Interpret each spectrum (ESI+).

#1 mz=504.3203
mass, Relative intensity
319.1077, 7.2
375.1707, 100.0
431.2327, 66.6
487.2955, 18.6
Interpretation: Best ion formula, uncertain: C29H47NO4P+. Eluted at 13.2 min.
Peak assignments: m/z 487.2955 C29H44O4P+ (NH3 lost); m/z 431.2327 C25H36O4P+ (C4H11N lost); m/z 375.1707 C21H28O4P+; m/z 319.1077 C17H20O4P+
Candidates for C29H43O4P [M+NH4]+, with the chance of each: CC(C)(C)c1cc2c(c(C(C)(C)C)c1)OP(=O)(O)Oc1c(cc(C(C)(C)C)cc1C(C)(C)C)C2: 0.47; other: 0.53

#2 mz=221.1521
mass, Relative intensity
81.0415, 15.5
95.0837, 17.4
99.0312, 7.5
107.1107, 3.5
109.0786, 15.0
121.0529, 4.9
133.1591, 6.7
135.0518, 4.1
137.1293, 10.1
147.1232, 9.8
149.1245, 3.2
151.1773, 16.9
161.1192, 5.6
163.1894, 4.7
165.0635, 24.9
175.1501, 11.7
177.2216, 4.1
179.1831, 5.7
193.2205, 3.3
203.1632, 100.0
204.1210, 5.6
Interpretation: The ion is C14H21O2+. This scan alone may not settle the call. Much of the strong signal is not assigned to this ion. Eluted at 13.3 min.

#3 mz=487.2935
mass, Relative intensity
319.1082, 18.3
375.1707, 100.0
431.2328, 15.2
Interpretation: Tentatively CC(C)(C)c1cc2c(c(C(C)(C)C)c1)OP(=O)(O)Oc1c(cc(C(C)(C)C)cc1C(C)(C)C)C2 (C29H43O4P, [M+H]+). Class: Organic phosphoric acids and derivatives. Eluted at 13.3 min.
Peak assignments: m/z 431.2328 C25H36O4P+ (C4H8 lost); m/z 375.1707 C21H28O4P+; m/z 319.1082 C17H20O4P+
Candidates for C29H43O4P [M+H]+, with the chance of each: CC(C)(C)c1cc2c(c(C(C)(C)C)c1)OP(=O)(O)Oc1c(cc(C(C)(C)C)cc1C(C)(C)C)C2: 0.54; CC(C)(C)c1ccc2c(C(C)(C)C)c1Cc1c(C(C)(C)C)ccc(c1C(C)(C)C)OP(=O)(O)O2: 0.04; COP1(=O)Oc2c(cc(C(C)(C)C)cc2C(C)(C)C)-c2cc(C(C)(C)C)cc(C(C)(C)C)c2O1: 0.04; CC(C)(C)c1cc2c(c(C(C)(C)C)c1)Cc1c(cc(C(C)(C)C)cc1C(C)(C)C)OP(=O)(O)O2: 0.04; other: 0.34

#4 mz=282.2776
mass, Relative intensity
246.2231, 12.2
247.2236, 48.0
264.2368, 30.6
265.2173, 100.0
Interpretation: Best ion formula, uncertain: C18H36NO+. This scan alone may not settle the call. Much of the strong signal is not assigned to this ion. Eluted at 13.3 min.

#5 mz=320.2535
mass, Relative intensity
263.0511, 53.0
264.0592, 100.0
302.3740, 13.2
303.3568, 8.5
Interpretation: Best ion formula, uncertain: C18H35NNaO2+. This ion alone may not settle the call. Eluted at 13.4 min.

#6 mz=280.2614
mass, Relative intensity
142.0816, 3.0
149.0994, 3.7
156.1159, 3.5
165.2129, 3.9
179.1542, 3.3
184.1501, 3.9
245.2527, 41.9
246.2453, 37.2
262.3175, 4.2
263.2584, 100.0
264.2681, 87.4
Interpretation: Best ion formula, uncertain: C18H34NO+. Eluted at 13.4 min.

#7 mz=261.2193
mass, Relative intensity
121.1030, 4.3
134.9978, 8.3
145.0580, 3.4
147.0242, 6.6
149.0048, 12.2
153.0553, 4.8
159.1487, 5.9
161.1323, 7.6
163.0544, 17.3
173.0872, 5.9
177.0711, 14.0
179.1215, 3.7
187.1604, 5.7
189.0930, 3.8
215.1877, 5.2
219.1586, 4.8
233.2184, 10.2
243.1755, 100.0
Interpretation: The ion is C18H29O+. This scan alone may not settle the call. Much of the strong signal is not assigned to this ion. Eluted at 13.5 min.

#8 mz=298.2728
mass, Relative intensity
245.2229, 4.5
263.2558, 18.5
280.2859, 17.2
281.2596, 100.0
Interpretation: Best ion formula, uncertain: C18H36NO2+. This scan alone may not settle the call. Much of the strong signal is not assigned to this ion. Eluted at 13.6 min.

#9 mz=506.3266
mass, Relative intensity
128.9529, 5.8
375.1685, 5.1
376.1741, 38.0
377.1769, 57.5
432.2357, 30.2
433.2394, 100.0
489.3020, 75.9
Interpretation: Losses from the precursor: NH3 to 489.3020. Candidate ion formulas, none certain: C29H48NO4S+ (43% of fragment height); C23H49NNaO9+ (43% of fragment height); C32H45ClN3+ (43% of fragment height). If C29H48NO4S+: assigned ions: 489.3020 C29H45O4S+, 433.2394 C25H37O4S+, 377.1769 C21H29O4S+. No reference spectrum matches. Eluted at 13.6 min.

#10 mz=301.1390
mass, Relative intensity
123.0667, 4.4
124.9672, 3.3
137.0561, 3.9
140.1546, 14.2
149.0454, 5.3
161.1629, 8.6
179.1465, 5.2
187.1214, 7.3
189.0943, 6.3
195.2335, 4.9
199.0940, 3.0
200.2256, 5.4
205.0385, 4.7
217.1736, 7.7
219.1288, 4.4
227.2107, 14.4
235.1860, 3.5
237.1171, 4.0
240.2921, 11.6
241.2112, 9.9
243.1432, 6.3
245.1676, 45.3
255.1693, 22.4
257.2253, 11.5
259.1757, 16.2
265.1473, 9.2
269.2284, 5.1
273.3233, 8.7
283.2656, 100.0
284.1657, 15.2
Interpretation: Best ion formula, uncertain: C16H22NaO4+. This scan alone may not settle the call. Eluted at 13.7 min.

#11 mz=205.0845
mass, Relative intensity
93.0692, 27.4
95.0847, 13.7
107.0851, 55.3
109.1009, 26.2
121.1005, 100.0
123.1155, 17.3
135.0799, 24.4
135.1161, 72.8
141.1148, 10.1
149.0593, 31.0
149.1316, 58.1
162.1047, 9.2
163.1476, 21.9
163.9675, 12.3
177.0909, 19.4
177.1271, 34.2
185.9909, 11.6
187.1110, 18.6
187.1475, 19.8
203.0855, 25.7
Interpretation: Best ion formula, uncertain: C12H13O3+. Eluted at 13.8 min.

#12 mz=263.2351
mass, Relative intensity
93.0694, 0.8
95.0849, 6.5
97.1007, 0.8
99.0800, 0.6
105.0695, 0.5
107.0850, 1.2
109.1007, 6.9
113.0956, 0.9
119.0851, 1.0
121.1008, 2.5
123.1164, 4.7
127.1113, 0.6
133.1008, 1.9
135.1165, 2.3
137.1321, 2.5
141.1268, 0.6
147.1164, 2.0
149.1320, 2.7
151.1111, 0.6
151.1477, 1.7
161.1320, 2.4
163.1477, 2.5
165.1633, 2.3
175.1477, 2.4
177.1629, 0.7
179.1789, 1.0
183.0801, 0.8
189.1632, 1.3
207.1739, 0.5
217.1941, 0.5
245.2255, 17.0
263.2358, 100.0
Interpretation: Likely the lipid FA 18:2 (C18H32O2, [M+H-H2O]+). Eluted at 13.8 min.
Peak assignments: m/z 263.2358 C18H31O+ (precursor); m/z 245.2255 C18H29+ (H2O lost); m/z 189.1632 C14H21+ (C4H10O lost); m/z 179.1789 C13H23+ (C5H8O lost); m/z 177.1629 C13H21+ (C5H10O lost); m/z 175.1477 C13H19+ (C5H12O lost); m/z 165.1633 C12H21+ (C6H10O lost); m/z 163.1477 C12H19+; m/z 161.1320 C12H17+; m/z 151.1477 C11H19+; m/z 149.1320 C11H17+; m/z 147.1164 C11H15+; m/z 137.1321 C10H17+; m/z 135.1165 C10H15+; m/z 133.1008 C10H13+; m/z 123.1164 C9H15+; m/z 121.1008 C9H13+; m/z 119.0851 C9H11+; m/z 113.0956 C7H13O+; m/z 109.1007 C8H13+; m/z 107.0850 C8H11+; m/z 97.1007 C7H13+; m/z 95.0849 C7H11+; m/z 93.0694 C7H9+

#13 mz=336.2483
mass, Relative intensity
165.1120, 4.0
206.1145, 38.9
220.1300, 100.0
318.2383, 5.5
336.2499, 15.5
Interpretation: Candidate ion formulas, none certain: C18H35NNaO3+ (100% of fragment height). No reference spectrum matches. Eluted at 13.8 min.

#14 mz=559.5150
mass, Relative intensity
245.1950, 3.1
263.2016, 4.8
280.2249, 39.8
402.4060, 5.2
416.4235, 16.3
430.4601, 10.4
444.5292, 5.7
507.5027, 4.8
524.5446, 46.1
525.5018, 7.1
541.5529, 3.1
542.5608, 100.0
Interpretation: Best ion formula, uncertain: C36H67N2O2+. This scan alone may not settle the call. Much of the strong signal is not assigned to this ion. Eluted at 13.9 min.

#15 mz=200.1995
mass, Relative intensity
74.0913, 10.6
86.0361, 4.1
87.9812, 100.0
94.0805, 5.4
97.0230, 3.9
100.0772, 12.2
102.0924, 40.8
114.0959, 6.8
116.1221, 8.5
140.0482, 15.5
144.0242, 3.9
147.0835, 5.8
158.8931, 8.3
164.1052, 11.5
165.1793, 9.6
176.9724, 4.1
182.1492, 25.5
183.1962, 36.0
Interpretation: Best ion formula, uncertain: C12H26NO+. Much of the strong signal is not assigned to this ion. Eluted at 13.9 min.

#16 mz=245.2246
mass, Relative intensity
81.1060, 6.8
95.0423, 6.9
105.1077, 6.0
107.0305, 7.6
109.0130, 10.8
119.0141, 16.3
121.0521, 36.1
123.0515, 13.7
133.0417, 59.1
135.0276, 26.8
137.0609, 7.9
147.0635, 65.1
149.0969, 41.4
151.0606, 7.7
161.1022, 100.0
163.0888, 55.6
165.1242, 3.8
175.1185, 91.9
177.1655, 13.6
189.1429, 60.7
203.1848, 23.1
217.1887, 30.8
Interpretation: The ion is C18H29+. This scan alone may not settle the call. Much of the strong signal is not assigned to this ion. Eluted at 13.9 min.

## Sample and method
Organism or sample type: Homo sapiens
MS platform: LTQ Orbitrap Velos
Treatment: MERS-CoV expressing RFP infection
Time: 7 hours
Method: lipidomics, positive mode
Material: Calu-3 2B4 cells
Data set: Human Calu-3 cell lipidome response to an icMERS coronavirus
